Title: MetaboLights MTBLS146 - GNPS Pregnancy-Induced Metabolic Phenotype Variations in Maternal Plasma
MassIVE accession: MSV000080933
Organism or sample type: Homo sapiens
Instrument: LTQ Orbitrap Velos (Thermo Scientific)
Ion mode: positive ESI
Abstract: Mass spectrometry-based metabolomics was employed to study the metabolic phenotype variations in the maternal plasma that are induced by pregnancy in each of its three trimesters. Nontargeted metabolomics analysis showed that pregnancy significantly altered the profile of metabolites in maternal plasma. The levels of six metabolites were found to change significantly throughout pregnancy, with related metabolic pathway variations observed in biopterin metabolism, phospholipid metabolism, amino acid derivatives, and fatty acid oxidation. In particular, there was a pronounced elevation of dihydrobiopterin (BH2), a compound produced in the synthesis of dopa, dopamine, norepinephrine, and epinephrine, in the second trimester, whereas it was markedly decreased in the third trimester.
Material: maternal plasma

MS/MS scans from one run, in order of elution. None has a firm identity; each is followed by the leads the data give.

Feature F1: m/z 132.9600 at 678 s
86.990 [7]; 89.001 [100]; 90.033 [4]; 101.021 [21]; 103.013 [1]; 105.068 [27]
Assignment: Likely inorganic or metal-containing ion. This scan alone may not settle the call.

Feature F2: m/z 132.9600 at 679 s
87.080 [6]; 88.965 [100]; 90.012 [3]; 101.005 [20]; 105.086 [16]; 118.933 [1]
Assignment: Likely inorganic or metal-containing ion. This scan alone may not settle the call.

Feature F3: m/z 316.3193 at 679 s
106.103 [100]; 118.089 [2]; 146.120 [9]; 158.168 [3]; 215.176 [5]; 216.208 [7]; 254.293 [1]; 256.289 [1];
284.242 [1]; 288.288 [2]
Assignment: Best ion formula, uncertain: C19H42NO2+. This scan alone may not settle the call. Much of the strong signal is not assigned to this ion.

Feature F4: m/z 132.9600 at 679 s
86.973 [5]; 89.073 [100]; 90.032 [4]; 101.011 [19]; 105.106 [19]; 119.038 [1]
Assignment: Likely inorganic or metal-containing ion. This scan alone may not settle the call.

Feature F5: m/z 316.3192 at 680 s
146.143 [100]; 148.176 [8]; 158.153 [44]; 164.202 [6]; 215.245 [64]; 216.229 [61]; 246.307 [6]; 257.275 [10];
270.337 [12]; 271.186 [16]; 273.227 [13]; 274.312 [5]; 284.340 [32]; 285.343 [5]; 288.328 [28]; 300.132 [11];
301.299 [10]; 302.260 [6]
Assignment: Best ion formula, uncertain: C19H42NO2+. This scan alone may not settle the call. Much of the strong signal is not assigned to this ion.

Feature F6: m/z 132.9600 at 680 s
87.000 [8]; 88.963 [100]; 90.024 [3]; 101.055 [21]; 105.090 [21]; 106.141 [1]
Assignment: Likely inorganic or metal-containing ion. This scan alone may not settle the call.

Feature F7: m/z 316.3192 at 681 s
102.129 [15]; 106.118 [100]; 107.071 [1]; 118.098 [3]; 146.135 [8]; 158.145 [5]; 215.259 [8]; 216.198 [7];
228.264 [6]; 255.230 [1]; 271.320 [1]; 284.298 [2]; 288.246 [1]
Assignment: Best ion formula, uncertain: C19H42NO2+. This scan alone may not settle the call. Much of the strong signal is not assigned to this ion.

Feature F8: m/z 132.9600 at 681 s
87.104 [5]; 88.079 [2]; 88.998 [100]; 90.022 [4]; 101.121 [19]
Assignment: Likely inorganic or metal-containing ion. This scan alone may not settle the call.

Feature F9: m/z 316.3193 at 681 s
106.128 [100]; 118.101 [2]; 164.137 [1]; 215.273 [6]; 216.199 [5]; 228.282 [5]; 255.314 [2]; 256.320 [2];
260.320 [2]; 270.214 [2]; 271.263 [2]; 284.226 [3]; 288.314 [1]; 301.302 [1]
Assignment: Best ion formula, uncertain: C19H42NO2+. This scan alone may not settle the call. Much of the strong signal is not assigned to this ion.

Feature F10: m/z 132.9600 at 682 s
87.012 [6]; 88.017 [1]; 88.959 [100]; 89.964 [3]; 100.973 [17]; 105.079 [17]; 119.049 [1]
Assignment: Likely inorganic or metal-containing ion. This scan alone may not settle the call.

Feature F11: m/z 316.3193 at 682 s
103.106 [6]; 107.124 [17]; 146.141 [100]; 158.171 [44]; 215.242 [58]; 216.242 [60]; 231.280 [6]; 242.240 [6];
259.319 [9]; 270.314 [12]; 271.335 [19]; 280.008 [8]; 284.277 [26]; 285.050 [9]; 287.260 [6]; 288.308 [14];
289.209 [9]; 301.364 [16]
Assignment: Best ion formula, uncertain: C19H42NO2+. This scan alone may not settle the call. Much of the strong signal is not assigned to this ion.

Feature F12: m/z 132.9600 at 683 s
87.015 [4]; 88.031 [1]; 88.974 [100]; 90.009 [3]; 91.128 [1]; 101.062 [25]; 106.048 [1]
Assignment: Likely inorganic or metal-containing ion. This scan alone may not settle the call.

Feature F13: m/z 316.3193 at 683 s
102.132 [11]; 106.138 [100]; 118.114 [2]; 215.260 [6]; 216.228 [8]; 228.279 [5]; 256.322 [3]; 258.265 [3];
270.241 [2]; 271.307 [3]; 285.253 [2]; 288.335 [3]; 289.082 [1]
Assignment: Best ion formula, uncertain: C19H42NO2+. This scan alone may not settle the call. Much of the strong signal is not assigned to this ion.

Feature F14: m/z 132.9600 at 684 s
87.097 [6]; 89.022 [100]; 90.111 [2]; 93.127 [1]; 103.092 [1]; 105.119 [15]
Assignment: Likely inorganic or metal-containing ion. This scan alone may not settle the call.

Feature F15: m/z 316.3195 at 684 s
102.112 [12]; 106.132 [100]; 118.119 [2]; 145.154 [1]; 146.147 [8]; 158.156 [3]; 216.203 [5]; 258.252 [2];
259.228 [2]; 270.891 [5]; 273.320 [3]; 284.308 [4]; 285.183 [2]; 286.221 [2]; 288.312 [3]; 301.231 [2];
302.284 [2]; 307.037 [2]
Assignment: Best ion formula, uncertain: C19H42NO2+. This scan alone may not settle the call. Much of the strong signal is not assigned to this ion.

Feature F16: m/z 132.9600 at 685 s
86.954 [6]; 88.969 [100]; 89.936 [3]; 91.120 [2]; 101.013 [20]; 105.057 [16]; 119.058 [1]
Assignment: Likely inorganic or metal-containing ion. This scan alone may not settle the call.

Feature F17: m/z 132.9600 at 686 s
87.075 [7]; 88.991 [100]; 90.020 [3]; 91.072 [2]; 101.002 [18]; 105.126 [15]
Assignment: Likely inorganic or metal-containing ion. This scan alone may not settle the call.

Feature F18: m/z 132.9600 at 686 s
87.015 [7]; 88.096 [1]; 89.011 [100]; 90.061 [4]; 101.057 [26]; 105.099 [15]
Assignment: Likely inorganic or metal-containing ion. This scan alone may not settle the call.

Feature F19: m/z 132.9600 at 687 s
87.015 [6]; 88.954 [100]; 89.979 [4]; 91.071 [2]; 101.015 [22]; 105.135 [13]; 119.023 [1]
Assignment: Likely inorganic or metal-containing ion. This scan alone may not settle the call.

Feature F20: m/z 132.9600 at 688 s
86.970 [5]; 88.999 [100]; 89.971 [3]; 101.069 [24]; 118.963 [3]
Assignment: Likely inorganic or metal-containing ion. This scan alone may not settle the call.

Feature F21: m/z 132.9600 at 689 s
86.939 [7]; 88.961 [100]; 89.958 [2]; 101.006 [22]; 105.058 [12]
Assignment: Likely inorganic or metal-containing ion.

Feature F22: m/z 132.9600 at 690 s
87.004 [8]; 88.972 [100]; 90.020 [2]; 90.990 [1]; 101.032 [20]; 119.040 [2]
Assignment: Likely inorganic or metal-containing ion. This scan alone may not settle the call.

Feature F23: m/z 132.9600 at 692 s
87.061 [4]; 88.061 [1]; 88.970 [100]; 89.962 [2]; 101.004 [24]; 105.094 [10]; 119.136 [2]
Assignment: Likely inorganic or metal-containing ion. This scan alone may not settle the call.

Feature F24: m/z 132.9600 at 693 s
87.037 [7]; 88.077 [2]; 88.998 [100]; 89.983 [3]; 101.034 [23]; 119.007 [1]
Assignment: Likely inorganic or metal-containing ion. This scan alone may not settle the call.

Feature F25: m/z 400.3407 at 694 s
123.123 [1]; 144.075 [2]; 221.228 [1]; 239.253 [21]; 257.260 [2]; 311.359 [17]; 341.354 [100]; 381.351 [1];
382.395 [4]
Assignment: Best ion formula, uncertain: C23H46NO4+. This scan alone may not settle the call. Much of the strong signal is not assigned to this ion.
